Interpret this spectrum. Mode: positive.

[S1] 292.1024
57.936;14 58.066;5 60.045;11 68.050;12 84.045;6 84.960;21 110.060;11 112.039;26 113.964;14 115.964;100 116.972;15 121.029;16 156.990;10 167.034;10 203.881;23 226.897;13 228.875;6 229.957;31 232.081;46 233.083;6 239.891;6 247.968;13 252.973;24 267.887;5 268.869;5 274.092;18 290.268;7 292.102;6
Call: Ion C11H18NO8+, likely [M+H]+ of C11H17NO8; structure open. Some main peaks are unassigned, so the spectrum may be mixed. Retention time: 5.8 min.

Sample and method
Organism: Mus musculus
Acquired on: Q Exactive
Method: C8 column, positive mode, Q Exactive
Run type: standard
Study: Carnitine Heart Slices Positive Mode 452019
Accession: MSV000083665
